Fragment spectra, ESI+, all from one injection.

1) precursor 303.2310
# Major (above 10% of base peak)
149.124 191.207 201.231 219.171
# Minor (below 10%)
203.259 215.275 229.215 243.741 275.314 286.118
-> Tentative composition C20H31O2+. A better scan would help confirm this. Much of the strong signal is not assigned to this ion. Retention 24.9 min.

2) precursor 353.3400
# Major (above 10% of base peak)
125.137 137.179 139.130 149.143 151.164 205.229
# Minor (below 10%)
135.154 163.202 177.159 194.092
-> Composition C23H45O2+; not identified further. A better scan would help confirm this. Much of the strong signal is not assigned to this ion. Retention 25.6 min.

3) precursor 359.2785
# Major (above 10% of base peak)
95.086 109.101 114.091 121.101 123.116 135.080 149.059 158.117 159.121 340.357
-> Fragments with one fitting formula: 121.101 C9H13+, 109.101 C8H13+, 95.086 C7H11+. Formula: undetermined. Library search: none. Retention 25.2 min.

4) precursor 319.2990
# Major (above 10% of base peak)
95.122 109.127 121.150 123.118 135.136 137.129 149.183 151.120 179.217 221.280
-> Composition C22H39O+; not identified further. A better scan would help confirm this. Much of the strong signal is not assigned to this ion. Retention 25.1 min.

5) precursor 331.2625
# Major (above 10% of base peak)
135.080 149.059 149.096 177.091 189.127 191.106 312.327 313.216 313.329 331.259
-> Tentative composition C22H35O2+. A better scan would help confirm this. Retention 24.7 min.
Possible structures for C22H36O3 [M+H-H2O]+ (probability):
  12-O-Acetylphysacoztomatin, CC(=O)OC(CC1C(C)=CCC2C(C)(C)CCCC12C)C(C)=CCO 0.07
  C=C1CCC2C(C)(C)CCCC2(C)C1CC(O)C(C)=CCOC(C)=O 0.03
  not listed 0.90

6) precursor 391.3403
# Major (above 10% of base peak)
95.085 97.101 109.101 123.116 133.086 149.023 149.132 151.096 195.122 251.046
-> Fragment formulas: 195.122 C8H19O5+, 149.132 C11H17+, 123.116 C9H15+, 109.101 C8H13+, 97.101 C7H13+, 95.085 C7H11+. Tentatively 2-[2-[2-(2-tetradecoxyethoxy)ethoxy]ethoxy]ethanol, CCCCCCCCCCCCCCOCCOCCOCCOCCO or a related isomer (C22H46O5, [M+H]+). Class: Organooxygen compounds. Retention 25.4 min.
Possible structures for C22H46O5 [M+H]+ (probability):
  2-[2-[2-(2-tetradecoxyethoxy)ethoxy]ethoxy]ethanol, CCCCCCCCCCCCCCOCCOCCOCCOCCO 0.38
  not listed 0.62

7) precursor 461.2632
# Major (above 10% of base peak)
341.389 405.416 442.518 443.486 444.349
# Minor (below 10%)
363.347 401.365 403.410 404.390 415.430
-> Composition C21H43NaO7P+; not identified further. A better scan would help confirm this. Much of the strong signal is not assigned to this ion. Retention 25.5 min.

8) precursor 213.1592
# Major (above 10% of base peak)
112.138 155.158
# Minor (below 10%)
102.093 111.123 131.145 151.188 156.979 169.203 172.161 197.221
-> Tentative composition C11H21N2O2+. Much of the strong signal is not assigned to this ion. Retention 25.6 min.

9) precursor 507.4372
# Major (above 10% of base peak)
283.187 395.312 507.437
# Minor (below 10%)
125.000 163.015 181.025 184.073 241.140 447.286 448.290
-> Tentative formulas, best first: C30H60NaO4+ (79% of fragment height). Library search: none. Retention 24.8 min.

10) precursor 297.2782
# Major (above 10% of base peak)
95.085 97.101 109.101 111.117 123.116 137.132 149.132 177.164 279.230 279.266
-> Assigned ions: 109.101 C8H13+, 95.085 C7H11+. Likely formula C19H36O2 ([M+H]+, ion C19H37O2+). Retention 25.2 min.

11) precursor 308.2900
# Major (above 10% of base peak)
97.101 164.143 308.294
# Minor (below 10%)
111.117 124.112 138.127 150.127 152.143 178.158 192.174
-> Fragments with one fitting formula: 97.101 C7H13+. Formula: undetermined. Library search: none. Retention 25.6 min.

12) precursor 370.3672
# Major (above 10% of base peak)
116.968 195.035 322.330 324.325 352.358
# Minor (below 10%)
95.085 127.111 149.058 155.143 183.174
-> Precursor loses H2O to 352.358, C2H6O to 324.325. Tentative composition C23H48NO2+. A better scan would help confirm this. Retention 24.7 min.

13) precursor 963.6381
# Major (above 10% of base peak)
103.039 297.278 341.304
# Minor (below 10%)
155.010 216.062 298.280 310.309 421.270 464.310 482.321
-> Tentatively the lipid LPE 18:0 (C23H48NO7P, [2M+H]+). Another ion of the same compound would help confirm this. Retention 25.4 min.

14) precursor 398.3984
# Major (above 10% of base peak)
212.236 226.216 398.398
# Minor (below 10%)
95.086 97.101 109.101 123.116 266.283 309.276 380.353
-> Assigned ions: 226.216 C14H28NO+, 212.236 C14H30N+. Tentative composition C25H52NO2+. Retention 24.8 min.

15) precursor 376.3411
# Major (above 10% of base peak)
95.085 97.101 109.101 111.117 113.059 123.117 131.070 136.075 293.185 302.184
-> Tentative composition C21H46NO4+. Retention 24.9 min.
Possible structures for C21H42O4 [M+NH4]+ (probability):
  2-methyl-6-[(2R)-pentadecan-2-yl]oxyoxane-3,5-diol, CCCCCCCCCCCCCC(C)OC1OC(C)C(O)CC1O 0.49
  not listed 0.51

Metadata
Source: Homo sapiens
MS platform: LTQ Orbitrap Velos
Preparation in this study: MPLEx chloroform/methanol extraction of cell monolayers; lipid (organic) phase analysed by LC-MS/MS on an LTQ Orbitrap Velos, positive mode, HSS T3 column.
This injection: material: primary human airway epithelial cells; method: lipidomics LC-MS/MS positive mode, HSS T3 column, LTQ Orbitrap Velos; time: 12 h; treatment: icMERS-CoV infection
Data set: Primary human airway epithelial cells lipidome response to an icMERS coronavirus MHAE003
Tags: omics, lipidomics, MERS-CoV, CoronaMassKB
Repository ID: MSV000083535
